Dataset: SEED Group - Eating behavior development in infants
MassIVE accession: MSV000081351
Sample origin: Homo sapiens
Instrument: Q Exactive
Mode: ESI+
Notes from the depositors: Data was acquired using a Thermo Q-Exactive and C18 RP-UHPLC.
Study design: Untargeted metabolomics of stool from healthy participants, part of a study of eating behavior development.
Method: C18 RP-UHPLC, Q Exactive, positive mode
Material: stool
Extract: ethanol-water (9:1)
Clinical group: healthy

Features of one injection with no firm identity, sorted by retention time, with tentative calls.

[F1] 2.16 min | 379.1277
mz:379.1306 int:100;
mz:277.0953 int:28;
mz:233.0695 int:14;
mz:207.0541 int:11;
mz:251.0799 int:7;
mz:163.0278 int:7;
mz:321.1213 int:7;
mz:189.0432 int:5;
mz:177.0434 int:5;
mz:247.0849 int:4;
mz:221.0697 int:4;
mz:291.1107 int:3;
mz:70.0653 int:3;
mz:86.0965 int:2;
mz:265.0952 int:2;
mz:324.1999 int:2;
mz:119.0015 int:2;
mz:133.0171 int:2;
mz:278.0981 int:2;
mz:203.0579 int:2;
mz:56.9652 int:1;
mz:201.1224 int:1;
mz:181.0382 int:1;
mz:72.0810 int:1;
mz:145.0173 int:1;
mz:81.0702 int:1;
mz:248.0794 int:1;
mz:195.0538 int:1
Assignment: Reads as metal adduct ion.

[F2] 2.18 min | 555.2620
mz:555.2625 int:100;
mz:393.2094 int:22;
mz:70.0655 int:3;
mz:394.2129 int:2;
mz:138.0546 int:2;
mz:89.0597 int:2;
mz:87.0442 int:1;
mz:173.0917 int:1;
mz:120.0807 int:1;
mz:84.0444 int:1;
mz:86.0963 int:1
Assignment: Precursor loses C6H10O5 to 393.2094. Fragments with one fitting formula: 138.0546 C7H8NO2+, 89.0597 C4H9O2+, 70.0655 C4H8N+.

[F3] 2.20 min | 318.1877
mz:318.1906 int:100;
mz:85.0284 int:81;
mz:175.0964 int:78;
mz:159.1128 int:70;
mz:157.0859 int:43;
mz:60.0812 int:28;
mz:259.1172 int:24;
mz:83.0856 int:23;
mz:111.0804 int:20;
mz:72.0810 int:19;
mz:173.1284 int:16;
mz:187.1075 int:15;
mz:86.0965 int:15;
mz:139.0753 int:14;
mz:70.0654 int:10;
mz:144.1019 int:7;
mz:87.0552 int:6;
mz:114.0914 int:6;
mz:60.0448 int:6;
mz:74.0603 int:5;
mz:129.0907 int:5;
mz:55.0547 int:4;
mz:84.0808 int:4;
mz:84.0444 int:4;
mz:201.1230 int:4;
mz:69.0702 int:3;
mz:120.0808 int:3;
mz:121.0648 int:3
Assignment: Fragments with one fitting formula: 114.0914 C6H12NO+, 111.0804 C7H11O+, 87.0552 C3H7N2O+, 86.0965 C5H12N+, 85.0284 C4H5O2+, 84.0808 C5H10N+, 83.0856 C6H11+, 74.0603 C3H8NO+, 72.0810 C4H10N+, 70.0654 C4H8N+, 60.0812 C3H10N+, 60.0448 C2H6NO+, 55.0547 C4H7+. Commonly read as 86.0965 (leucine or isoleucine immonium), 85.0284 (the acylcarnitine marker), though other structures fit.

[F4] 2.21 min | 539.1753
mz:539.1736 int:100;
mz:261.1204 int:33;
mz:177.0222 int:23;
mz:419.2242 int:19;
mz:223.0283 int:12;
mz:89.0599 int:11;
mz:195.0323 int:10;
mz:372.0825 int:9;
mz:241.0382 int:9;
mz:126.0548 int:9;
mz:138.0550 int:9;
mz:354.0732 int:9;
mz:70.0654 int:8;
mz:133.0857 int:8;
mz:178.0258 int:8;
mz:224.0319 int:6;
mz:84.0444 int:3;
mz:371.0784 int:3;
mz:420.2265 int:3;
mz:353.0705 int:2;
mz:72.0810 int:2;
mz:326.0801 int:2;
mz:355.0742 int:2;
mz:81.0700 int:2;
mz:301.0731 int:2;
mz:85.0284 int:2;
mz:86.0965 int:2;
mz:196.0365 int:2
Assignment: Fragments with one fitting formula: 138.0550 C7H8NO2+, 126.0548 C6H8NO2+, 89.0599 C4H9O2+, 86.0965 C5H12N+, 85.0284 C4H5O2+, 84.0444 C4H6NO+, 81.0700 C6H9+, 72.0810 C4H10N+, 70.0654 C4H8N+. Commonly read as 89.0599 (polyethylene glycol unit), 70.0654 (proline immonium), though other structures fit.

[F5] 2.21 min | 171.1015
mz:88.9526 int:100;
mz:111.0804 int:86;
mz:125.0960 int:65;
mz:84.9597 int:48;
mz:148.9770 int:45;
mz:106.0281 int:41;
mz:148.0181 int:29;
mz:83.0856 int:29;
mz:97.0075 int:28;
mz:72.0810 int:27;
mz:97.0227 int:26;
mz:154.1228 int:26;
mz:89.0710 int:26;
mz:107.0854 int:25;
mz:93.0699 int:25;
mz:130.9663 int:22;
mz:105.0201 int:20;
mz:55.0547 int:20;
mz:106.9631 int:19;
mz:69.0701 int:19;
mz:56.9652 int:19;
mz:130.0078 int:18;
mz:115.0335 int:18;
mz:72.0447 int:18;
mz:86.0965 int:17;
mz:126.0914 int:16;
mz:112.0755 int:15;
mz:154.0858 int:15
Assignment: Precursor loses CH2O2 to 125.0960, C2H4O2 to 111.0804, CH2O2 + H2O to 107.0854. Fragments with one fitting formula: 126.0914 C7H12NO+, 125.0960 C8H13O+, 112.0755 C6H10NO+, 111.0804 C7H11O+, 107.0854 C8H11+, 93.0699 C7H9+, 83.0856 C6H11+, 69.0701 C5H9+, 55.0547 C4H7+.

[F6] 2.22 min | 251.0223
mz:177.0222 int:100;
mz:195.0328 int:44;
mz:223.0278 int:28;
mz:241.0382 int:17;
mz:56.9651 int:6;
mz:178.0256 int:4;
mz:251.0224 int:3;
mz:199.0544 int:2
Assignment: Reads as calcium adduct ion (CaC10H11O5+).

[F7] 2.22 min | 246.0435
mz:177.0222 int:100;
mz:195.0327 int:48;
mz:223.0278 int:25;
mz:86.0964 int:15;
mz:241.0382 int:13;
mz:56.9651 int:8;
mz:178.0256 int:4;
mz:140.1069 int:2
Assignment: Reads as calcium adduct ion (CaC11H12NO3+).

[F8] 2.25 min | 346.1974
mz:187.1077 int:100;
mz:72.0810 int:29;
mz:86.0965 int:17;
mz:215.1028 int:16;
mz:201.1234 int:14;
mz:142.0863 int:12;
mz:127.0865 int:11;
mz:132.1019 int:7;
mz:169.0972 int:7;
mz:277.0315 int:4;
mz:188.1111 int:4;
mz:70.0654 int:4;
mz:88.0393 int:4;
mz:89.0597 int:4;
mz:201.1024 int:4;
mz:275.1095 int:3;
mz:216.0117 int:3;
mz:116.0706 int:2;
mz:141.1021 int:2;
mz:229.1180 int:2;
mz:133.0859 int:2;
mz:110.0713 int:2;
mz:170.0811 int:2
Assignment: [M+H]+ of C15H27N3O6; a weak lead is Asp-Val-Leu, CC(C)CC(NC(=O)C(NC(=O)C(N)CC(=O)O)C(C)C)C(=O)O or something close to it.
Ranked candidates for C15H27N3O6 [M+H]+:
  20% Asp-Val-Leu, CC(C)CC(NC(=O)C(NC(=O)C(N)CC(=O)O)C(C)C)C(=O)O
  12% Asp-Val-Ile, CCC(C)C(NC(=O)C(NC(=O)C(N)CC(=O)O)C(C)C)C(=O)O
  68% something else
Assigned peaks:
  215.1028: C9H15N2O4+ (loss of C6H13NO2)
  201.1234: C9H17N2O3+ (loss of C6H11NO3)
  187.1077: C8H15N2O3+ (loss of C7H13NO3)
  169.0972: C8H13N2O2+ (loss of C7H15NO4)
  142.0863: C7H12NO2+
  132.1019: C6H14NO2+
  127.0865: C6H11N2O+
  88.0393: C3H6NO2+
  86.0965: C5H12N+
  72.0810: C4H10N+
  70.0654: C4H8N+

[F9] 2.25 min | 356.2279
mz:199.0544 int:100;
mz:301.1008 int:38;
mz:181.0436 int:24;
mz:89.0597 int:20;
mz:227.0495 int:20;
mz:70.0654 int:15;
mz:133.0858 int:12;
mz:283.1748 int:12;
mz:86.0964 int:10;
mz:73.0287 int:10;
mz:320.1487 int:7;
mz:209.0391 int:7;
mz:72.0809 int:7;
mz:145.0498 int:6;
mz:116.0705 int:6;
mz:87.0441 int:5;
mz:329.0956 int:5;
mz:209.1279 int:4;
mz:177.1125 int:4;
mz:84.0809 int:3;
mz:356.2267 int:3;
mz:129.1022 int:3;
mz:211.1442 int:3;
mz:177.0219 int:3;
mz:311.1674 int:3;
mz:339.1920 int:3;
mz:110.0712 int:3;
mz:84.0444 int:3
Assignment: Ion formula probably C15H34NO8+. Another ion of the same compound would help confirm this. Much of the strong signal is not assigned to this ion.

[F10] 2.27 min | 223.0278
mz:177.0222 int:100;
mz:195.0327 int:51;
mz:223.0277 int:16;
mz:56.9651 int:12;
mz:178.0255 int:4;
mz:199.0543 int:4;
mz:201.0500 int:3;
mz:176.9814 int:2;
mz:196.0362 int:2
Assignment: Reads as calcium adduct ion (CaC9H11O4+).

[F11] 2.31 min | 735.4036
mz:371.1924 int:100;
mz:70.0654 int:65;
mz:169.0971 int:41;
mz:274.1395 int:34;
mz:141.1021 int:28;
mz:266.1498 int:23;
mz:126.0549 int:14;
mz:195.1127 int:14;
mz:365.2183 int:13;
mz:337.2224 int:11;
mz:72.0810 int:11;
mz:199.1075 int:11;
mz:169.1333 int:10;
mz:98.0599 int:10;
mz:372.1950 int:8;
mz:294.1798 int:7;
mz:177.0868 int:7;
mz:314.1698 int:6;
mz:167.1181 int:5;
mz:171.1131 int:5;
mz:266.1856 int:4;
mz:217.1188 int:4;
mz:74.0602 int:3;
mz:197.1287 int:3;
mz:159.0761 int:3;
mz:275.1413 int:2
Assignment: Ion formula probably C34H55N8O10+. Class: Polypeptides.
Assigned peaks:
  274.1395: C11H20N3O5+
  266.1856: C14H24N3O2+
  266.1498: C13H20N3O3+
  199.1075: C9H15N2O3+
  195.1127: C10H15N2O2+
  177.0868: C6H13N2O4+
  171.1131: C8H15N2O2+
  169.1333: C9H17N2O+
  169.0971: C8H13N2O2+
  167.1181: C9H15N2O+
  141.1021: C7H13N2O+
  126.0549: C6H8NO2+
  98.0599: C5H8NO+
  72.0810: C4H10N+
  70.0654: C4H8N+

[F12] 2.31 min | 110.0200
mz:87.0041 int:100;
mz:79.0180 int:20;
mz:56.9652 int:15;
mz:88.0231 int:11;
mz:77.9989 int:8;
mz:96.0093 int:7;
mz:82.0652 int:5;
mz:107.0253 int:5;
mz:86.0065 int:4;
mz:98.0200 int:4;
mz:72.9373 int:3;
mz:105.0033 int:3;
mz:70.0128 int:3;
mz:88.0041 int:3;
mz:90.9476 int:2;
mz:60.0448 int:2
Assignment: Reads as magnesium adduct ion (MgC2H4N3O+). This scan alone may not settle the call.

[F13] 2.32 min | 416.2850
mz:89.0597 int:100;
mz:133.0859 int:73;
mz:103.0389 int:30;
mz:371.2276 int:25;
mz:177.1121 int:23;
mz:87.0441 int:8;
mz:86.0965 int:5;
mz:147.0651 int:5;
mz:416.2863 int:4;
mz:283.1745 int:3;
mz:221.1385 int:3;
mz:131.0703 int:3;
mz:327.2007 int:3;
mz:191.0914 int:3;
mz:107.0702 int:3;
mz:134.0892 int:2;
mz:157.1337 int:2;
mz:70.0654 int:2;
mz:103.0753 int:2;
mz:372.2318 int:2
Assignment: Ion C18H42NO9+, likely [M+NH4]+ of C18H38O9; structure open. Class: Organooxygen compounds.
Ranked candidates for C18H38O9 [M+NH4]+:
  41% 3,6,9,12,15,18,21,24-octaoxahexacosan-1-ol, CCOCCOCCOCCOCCOCCOCCOCCOCCO
  59% something else
Assigned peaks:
  416.2863: C18H42NO9+ precursor
  371.2276: C16H35O9+ (loss of C2H7N)
  177.1121: C8H17O4+
  147.0651: C6H11O4+
  103.0389: C4H7O3+
  89.0597: C4H9O2+
  87.0441: C4H7O2+

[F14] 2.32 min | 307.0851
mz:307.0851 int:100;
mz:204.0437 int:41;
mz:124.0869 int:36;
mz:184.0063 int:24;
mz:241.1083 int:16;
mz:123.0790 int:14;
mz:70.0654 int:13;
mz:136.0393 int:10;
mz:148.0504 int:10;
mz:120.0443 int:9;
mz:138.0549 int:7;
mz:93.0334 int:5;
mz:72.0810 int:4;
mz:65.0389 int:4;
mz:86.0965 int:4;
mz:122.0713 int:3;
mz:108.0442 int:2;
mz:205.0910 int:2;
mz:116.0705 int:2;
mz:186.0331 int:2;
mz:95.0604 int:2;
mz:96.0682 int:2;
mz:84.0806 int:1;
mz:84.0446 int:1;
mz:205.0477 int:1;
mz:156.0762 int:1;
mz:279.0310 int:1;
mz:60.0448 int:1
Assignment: Likely Cc1cc(C)nc(NS(=O)(=O)c2ccc(NC=O)cc2)n1 (C13H14N4O3S, [M+H]+).
Ranked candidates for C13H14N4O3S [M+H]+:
  72% Cc1cc(C)nc(NS(=O)(=O)c2ccc(NC=O)cc2)n1
  28% something else
Assigned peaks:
  307.0851: C13H15N4O3S+ precursor
  241.1083: C13H13N4O+ (loss of H2O2S)
  204.0437: C6H10N3O3S+ (loss of C7H5N)
  184.0063: C7H6NO3S+ (*S(=O)(=O)c1ccc(NC=O)cc1)
  148.0504: C7H6N3O+ (loss of C6H9NO2S)
  138.0549: C7H8NO2+ (loss of C6H7N3OS)
  136.0393: C7H6NO2+ (loss of C6H9N3OS)
  124.0869: C6H10N3+ (*Nc1nc(C)cc(C)n1)
  123.0790: C6H9N3+•
  122.0713: C6H8N3+ (*Nc1nc(C)cc(C)n1)
  120.0443: C7H6NO+ (*c1ccc(NC=O)cc1)
  116.0705: C5H10NO2+ (loss of C8H5N3OS)
  108.0442: C6H6NO+ (loss of C7H9N3O2S)
  93.0334: C6H5O+
  72.0810: C4H10N+
  70.0654: C4H8N+
  65.0389: C5H5+

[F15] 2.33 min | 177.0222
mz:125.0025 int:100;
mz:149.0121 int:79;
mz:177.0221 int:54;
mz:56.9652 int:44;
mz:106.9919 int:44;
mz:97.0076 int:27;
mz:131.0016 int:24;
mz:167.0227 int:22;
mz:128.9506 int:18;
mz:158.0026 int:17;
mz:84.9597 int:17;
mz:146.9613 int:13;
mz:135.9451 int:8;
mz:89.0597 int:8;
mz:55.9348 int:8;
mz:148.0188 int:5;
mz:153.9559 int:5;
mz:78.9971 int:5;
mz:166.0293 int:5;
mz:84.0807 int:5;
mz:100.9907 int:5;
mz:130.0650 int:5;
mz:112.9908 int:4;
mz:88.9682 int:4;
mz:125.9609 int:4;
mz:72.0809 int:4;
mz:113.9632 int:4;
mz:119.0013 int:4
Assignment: Reads as calcium adduct ion (CaC8H9O2+).

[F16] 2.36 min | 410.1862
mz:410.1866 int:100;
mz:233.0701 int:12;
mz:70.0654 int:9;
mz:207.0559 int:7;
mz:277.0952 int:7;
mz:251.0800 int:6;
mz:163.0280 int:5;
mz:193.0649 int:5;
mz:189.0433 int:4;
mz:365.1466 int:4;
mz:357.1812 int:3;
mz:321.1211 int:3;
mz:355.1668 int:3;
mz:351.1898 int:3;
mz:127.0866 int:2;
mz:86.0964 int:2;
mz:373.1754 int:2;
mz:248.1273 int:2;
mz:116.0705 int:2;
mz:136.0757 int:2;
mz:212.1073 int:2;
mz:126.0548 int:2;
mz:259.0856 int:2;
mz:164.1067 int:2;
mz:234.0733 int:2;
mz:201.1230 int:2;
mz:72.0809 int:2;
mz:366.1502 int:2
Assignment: Fragments with one fitting formula: 164.1067 C10H14NO+, 136.0757 C8H10NO+, 127.0866 C6H11N2O+, 126.0548 C6H8NO2+, 116.0705 C5H10NO2+, 86.0964 C5H12N+, 72.0809 C4H10N+, 70.0654 C4H8N+. Commonly read as 136.0757 (tyrosine immonium), 86.0964 (leucine or isoleucine immonium), 70.0654 (proline immonium), though other structures fit.

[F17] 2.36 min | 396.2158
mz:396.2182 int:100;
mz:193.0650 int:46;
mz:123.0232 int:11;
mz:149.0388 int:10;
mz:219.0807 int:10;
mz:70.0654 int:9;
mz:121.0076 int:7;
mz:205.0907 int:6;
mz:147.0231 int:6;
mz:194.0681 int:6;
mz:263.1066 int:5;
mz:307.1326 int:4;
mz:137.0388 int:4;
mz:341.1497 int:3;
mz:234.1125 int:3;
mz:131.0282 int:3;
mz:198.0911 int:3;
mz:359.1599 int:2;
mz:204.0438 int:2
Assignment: Fragments with one fitting formula: 70.0654 C4H8N+. Commonly read as 70.0654 (proline immonium), though other structures fit. Formula candidates: C24H30NO4+ (73% of fragment height).

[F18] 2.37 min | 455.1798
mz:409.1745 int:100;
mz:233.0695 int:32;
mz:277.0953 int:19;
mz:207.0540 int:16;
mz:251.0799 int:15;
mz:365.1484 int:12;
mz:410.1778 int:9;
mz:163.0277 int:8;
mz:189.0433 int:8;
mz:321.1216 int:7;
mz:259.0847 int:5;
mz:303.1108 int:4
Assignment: Reads as metal adduct ion.

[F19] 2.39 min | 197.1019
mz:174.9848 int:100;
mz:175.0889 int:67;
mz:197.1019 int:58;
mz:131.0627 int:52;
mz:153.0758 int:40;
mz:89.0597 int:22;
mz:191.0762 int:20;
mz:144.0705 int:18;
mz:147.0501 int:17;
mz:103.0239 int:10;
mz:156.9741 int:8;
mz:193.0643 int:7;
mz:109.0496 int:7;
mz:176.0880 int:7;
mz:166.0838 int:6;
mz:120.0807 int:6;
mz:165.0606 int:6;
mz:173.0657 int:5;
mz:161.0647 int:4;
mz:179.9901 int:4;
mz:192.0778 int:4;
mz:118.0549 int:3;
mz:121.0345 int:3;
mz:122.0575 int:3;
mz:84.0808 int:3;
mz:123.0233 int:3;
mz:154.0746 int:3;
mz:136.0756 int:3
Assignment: Fragments with one fitting formula: 153.0758 C5H13O5+, 109.0496 C3H9O4+, 89.0597 C4H9O2+. Commonly read as 89.0597 (polyethylene glycol unit), though other structures fit.
